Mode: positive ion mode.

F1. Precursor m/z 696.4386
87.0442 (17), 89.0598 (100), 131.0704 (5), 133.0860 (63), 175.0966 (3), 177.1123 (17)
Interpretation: [M+NH4]+ of C30H62O16, probably HO-PEG15-OH, OCCOCCOCCOCCOCCOCCOCCOCCOCCOCCOCCOCCOCCOCCOCCO. Class: Organooxygen compounds. RT = 4.8 min.
Structure candidates for C30H62O16 [M+NH4]+, most likely first: HO-PEG15-OH, OCCOCCOCCOCCOCCOCCOCCOCCOCCOCCOCCOCCOCCOCCOCCO (0.89) | not listed (0.11)
Assigned peaks: 177.1123 C8H17O4+ | 133.0860 C6H13O3+ | 131.0704 C6H11O3+ | 89.0598 C4H9O2+ | 87.0442 C4H7O2+

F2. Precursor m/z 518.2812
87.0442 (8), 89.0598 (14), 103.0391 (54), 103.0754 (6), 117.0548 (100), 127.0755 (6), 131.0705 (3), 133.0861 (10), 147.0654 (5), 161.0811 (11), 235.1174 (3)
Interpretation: [M+NH4]+ of C21H40O13; best candidate, uncertain: COC(=O)COCCOCCOCCOCCOCCOCCOCCOCCOCC(=O)O. RT = 4.9 min.
Structure candidates for C21H40O13 [M+NH4]+, most likely first: COC(=O)COCCOCCOCCOCCOCCOCCOCCOCCOCC(=O)O (0.67) | not listed (0.33)
Assigned peaks: 161.0811 C7H13O4+ | 147.0654 C6H11O4+ | 133.0861 C6H13O3+ | 127.0755 C7H11O2+ | 117.0548 C5H9O3+ | 103.0754 C5H11O2+ | 103.0391 C4H7O3+ | 89.0598 C4H9O2+ | 87.0442 C4H7O2+

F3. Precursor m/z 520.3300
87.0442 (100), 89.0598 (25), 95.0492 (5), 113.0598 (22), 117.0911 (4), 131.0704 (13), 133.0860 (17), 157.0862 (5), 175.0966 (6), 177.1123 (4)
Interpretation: By mass alone: 133.0860 C6H13O3+, 131.0704 C6H11O3+, 113.0598 C6H9O2+, 95.0492 C6H7O+, 89.0598 C4H9O2+, 87.0442 C4H7O2+. Possible markers: 133.0860 (polyethylene glycol unit), 89.0598 (polyethylene glycol unit). Candidate ion formulas, none certain: C26H50NO7S+ (93% of fragment height). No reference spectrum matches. RT = 4.9 min

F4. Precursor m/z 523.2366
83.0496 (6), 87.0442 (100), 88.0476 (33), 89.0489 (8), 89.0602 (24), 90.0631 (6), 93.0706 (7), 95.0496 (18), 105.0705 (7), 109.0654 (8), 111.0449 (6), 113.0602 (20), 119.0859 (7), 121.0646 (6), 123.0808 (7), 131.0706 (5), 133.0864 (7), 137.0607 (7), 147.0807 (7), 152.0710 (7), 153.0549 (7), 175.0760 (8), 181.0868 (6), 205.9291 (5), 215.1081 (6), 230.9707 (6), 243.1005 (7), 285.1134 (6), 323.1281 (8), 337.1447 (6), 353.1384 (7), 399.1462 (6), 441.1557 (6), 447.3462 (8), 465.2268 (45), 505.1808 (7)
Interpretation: [M+Na]+ of C21H40O13; best candidate, uncertain: COC(=O)COCCOCCOCCOCCOCCOCCOCCOCCOCC(=O)O. Another ion of the same compound would help confirm this. RT = 4.9 min.
Assigned peaks: 285.1134 C17H17O4+ | 181.0868 C10H13O3+ | 175.0760 C11H11O2+ | 153.0549 C8H9O3+ | 147.0807 C10H11O+ | 137.0607 C8H9O2+ | 133.0864 C6H13O3+ | 131.0706 C6H11O3+ | 123.0808 C8H11O+ | 121.0646 C8H9O+ | 119.0859 C9H11+ | 113.0602 C6H9O2+ | 111.0449 C6H7O2+ | 109.0654 C7H9O+ | 105.0705 C8H9+ | 95.0496 C6H7O+ | 93.0706 C7H9+ | 89.0602 C4H9O2+ | 87.0442 C4H7O2+ | 83.0496 C5H7O+

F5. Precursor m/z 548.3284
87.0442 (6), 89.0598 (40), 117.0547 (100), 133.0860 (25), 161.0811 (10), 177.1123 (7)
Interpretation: [M+NH4]+ of C23H46O13, probably COC(=O)COCCOCCOCCOCCOCCOCCOCCOCCOCCOCCO. RT = 4.9 min.
Structure candidates for C23H46O13 [M+NH4]+, most likely first: COC(=O)COCCOCCOCCOCCOCCOCCOCCOCCOCCOCCO (0.73) | O=C(O)CCOCCOCCOCCOCCOCCOCCOCCOCCOCCOCCO (0.04) | not listed (0.23)
Assigned peaks: 177.1123 C8H17O4+ | 161.0811 C7H13O4+ | 133.0860 C6H13O3+ | 117.0547 C5H9O3+ | 89.0598 C4H9O2+ | 87.0442 C4H7O2+

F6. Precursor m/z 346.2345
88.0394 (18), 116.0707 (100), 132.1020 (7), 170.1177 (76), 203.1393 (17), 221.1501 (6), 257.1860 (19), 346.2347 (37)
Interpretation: Ion formula probably C16H32N3O5+. RT = 4.9 min.
Assigned peaks: 346.2347 C16H32N3O5+ precursor | 257.1860 C13H25N2O3+ | 221.1501 C9H21N2O4+ | 203.1393 C9H19N2O3+ | 170.1177 C9H16NO2+ | 132.1020 C6H14NO2+ | 116.0707 C5H10NO2+ | 88.0394 C3H6NO2+

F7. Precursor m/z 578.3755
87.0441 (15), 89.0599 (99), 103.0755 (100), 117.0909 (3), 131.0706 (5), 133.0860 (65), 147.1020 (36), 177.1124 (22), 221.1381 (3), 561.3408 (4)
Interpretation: [M+NH4]+ of C25H52O13; best candidate, uncertain: COCCOCCOCCOCCOCCOCCOCCOCCOCCOCCOCCOCCO. Class: Organooxygen compounds. RT = 5.0 min.
Structure candidates for C25H52O13 [M+NH4]+, most likely first: COCCOCCOCCOCCOCCOCCOCCOCCOCCOCCOCCOCCO (0.70) | not listed (0.30)
Assigned peaks: 177.1124 C8H17O4+ | 147.1020 C7H15O3+ | 133.0860 C6H13O3+ | 131.0706 C6H11O3+ | 103.0755 C5H11O2+ | 89.0599 C4H9O2+ | 87.0441 C4H7O2+

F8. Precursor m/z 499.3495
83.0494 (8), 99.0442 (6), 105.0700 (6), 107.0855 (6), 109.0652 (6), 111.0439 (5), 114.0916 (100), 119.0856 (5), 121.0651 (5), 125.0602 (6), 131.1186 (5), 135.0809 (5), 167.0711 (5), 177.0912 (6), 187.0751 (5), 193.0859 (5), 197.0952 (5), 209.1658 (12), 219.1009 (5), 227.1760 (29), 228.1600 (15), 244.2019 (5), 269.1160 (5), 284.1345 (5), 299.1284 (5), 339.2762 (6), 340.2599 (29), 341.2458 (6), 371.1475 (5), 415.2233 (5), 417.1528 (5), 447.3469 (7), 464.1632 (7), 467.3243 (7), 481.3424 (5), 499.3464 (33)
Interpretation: Ion formula probably C25H47N4O6+. RT = 5.0 min.
Assigned peaks: 499.3464 C25H47N4O6+ precursor | 467.3243 C24H43N4O5+ | 340.2599 C18H34N3O3+ | 339.2762 C18H35N4O2+ | 244.2019 C12H26N3O2+ | 228.1600 C12H22NO3+ | 227.1760 C12H23N2O2+ | 209.1658 C12H21N2O+ | 193.0859 C11H13O3+ | 187.0751 C12H11O2+ | 177.0912 C11H13O2+ | 167.0711 C9H11O3+ | 135.0809 C9H11O+ | 131.1186 C6H15N2O+ | 125.0602 C7H9O2+ | 121.0651 C8H9O+ | 119.0856 C9H11+ | 114.0916 C6H12NO+ | 111.0439 C6H7O2+ | 109.0652 C7H9O+ | 107.0855 C8H11+ | 105.0700 C8H9+ | 99.0442 C5H7O2+ | 83.0494 C5H7O+

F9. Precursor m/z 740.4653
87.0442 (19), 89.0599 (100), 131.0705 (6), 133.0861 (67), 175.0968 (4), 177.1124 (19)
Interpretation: [M+NH4]+ of C32H66O17, probably HO-PEG16-OH, OCCOCCOCCOCCOCCOCCOCCOCCOCCOCCOCCOCCOCCOCCOCCOCCO. Class: Organooxygen compounds. RT = 5.0 min.
Structure candidates for C32H66O17 [M+NH4]+, most likely first: HO-PEG16-OH, OCCOCCOCCOCCOCCOCCOCCOCCOCCOCCOCCOCCOCCOCCOCCOCCO (0.84) | not listed (0.16)
Assigned peaks: 177.1124 C8H17O4+ | 133.0861 C6H13O3+ | 131.0705 C6H11O3+ | 89.0599 C4H9O2+ | 87.0442 C4H7O2+

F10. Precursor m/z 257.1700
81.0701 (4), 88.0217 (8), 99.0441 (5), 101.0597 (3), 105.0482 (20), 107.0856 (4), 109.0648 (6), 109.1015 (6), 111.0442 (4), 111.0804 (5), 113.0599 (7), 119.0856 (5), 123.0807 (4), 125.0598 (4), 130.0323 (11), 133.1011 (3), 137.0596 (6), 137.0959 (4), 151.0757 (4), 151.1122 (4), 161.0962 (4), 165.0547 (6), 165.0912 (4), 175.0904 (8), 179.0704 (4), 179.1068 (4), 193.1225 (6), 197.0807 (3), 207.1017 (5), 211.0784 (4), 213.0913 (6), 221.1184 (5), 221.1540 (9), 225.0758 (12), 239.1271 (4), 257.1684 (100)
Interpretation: By mass alone: 151.1122 C10H15O+, 137.0959 C9H13O+, 123.0807 C8H11O+, 111.0804 C7H11O+, 109.1015 C8H13+, 109.0648 C7H9O+, 107.0856 C8H11+, 81.0701 C6H9+. Formula: undetermined. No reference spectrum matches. RT = 5.0 min

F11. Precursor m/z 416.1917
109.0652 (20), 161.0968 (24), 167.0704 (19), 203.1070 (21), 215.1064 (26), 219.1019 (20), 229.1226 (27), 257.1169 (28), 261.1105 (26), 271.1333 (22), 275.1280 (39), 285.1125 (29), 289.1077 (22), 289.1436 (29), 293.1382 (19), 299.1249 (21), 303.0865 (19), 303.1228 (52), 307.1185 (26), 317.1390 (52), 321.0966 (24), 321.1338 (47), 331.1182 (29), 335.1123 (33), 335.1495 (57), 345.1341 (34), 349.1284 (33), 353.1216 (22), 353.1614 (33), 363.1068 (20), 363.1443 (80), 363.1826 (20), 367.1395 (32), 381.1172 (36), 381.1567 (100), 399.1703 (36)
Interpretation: Ion C19H30NO9+, likely [M+NH4]+ of C19H26O9; structure open. RT = 5.0 min.
Assigned peaks: 367.1395 C18H23O8+ | 363.1443 C19H23O7+ | 349.1284 C18H21O7+ | 345.1341 C19H21O6+ | 335.1495 C18H23O6+ | 335.1123 C17H19O7+ | 331.1182 C18H19O6+ | 321.1338 C17H21O6+ | 321.0966 C16H17O7+ | 317.1390 C18H21O5+ | 307.1185 C16H19O6+ | 303.1228 C17H19O5+ | 303.0865 C16H15O6+ | 293.1382 C16H21O5+ | 289.1436 C17H21O4+ | 289.1077 C16H17O5+ | 285.1125 C17H17O4+ | 275.1280 C16H19O4+ | 271.1333 C17H19O3+ | 257.1169 C16H17O3+ | 219.1019 C13H15O3+ | 215.1064 C14H15O2+ | 203.1070 C13H15O2+ | 167.0704 C9H11O3+ | 161.0968 C11H13O+ | 109.0652 C7H9O+

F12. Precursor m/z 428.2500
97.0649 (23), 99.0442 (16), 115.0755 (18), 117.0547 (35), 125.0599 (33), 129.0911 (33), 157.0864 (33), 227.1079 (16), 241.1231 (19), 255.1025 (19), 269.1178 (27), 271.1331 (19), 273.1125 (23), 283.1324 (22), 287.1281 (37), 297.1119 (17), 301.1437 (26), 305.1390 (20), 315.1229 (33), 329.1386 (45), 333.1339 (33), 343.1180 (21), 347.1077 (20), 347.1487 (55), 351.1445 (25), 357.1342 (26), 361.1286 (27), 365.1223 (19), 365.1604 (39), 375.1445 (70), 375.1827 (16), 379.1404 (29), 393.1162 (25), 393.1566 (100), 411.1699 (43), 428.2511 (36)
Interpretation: Ion C18H38NO10+, likely [M+NH4]+ of C18H34O10; structure open. Much of the strong signal is not assigned to this ion. RT = 5.0 min

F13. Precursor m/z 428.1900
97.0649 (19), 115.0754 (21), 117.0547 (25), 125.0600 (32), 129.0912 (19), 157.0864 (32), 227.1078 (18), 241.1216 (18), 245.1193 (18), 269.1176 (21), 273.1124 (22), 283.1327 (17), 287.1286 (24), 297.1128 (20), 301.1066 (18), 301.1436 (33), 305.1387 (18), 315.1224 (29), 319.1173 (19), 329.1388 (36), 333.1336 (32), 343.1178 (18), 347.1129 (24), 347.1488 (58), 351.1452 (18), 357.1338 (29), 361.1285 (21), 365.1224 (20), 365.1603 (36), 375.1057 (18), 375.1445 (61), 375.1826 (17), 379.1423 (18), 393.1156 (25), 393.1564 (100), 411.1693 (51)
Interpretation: Ion C20H30NO9+, likely [M+NH4]+ of C20H26O9; structure open. RT = 5.0 min.
Assigned peaks: 375.1445 C20H23O7+ | 365.1603 C19H25O7+ | 361.1285 C19H21O7+ | 357.1338 C20H21O6+ | 351.1452 C18H23O7+ | 347.1488 C19H23O6+ | 347.1129 C18H19O7+ | 343.1178 C19H19O6+ | 333.1336 C18H21O6+ | 329.1388 C19H21O5+ | 319.1173 C17H19O6+ | 315.1224 C18H19O5+ | 305.1387 C17H21O5+ | 301.1436 C18H21O4+ | 301.1066 C17H17O5+ | 297.1128 C18H17O4+ | 287.1286 C17H19O4+ | 283.1327 C18H19O3+ | 269.1176 C17H17O3+ | 245.1193 C18H15N+• | 227.1078 C15H15O2+ | 157.0864 C8H13O3+ | 129.0912 C7H13O2+ | 125.0600 C7H9O2+ | 117.0547 C5H9O3+ | 115.0754 C6H11O2+ | 97.0649 C6H9O+

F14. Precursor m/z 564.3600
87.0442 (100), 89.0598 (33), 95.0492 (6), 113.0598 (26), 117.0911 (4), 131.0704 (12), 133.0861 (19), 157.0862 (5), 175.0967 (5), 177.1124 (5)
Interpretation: [M+NH4]+ of C24H50O13, probably dodecaethylene glycol, OCCOCCOCCOCCOCCOCCOCCOCCOCCOCCOCCOCCO. RT = 5.0 min.
Structure candidates for C24H50O13 [M+NH4]+, most likely first: dodecaethylene glycol, OCCOCCOCCOCCOCCOCCOCCOCCOCCOCCOCCOCCO (0.86) | not listed (0.14)
Assigned peaks: 177.1124 C8H17O4+ | 175.0967 C8H15O4+ | 157.0862 C8H13O3+ | 133.0861 C6H13O3+ | 131.0704 C6H11O3+ | 117.0911 C6H13O2+ | 113.0598 C6H9O2+ | 95.0492 C6H7O+ | 89.0598 C4H9O2+ | 87.0442 C4H7O2+

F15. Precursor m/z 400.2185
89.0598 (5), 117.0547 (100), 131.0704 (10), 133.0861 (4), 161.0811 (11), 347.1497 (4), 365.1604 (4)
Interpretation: [M+NH4]+ of C16H30O10; a weak lead is COC(=O)COCCOCCOCCOCCOCCOCC(=O)OC or something close to it. RT = 5.1 min.
Structure candidates for C16H30O10 [M+NH4]+, most likely first: COC(=O)COCCOCCOCCOCCOCCOCC(=O)OC (0.07) | O=C(O)CCOCCOCCOCCOCCOCCOCCC(=O)O (0.07) | not listed (0.86)
Assigned peaks: 161.0811 C7H13O4+ | 133.0861 C6H13O3+ | 131.0704 C6H11O3+ | 117.0547 C5H9O3+ | 89.0598 C4H9O2+

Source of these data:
Source given for the study: environmental samples
MS platform: Q Exactive
Setting: coral reef, Moorea
Material: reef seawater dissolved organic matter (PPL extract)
Extract: solid-phase extraction (PPL)
Title: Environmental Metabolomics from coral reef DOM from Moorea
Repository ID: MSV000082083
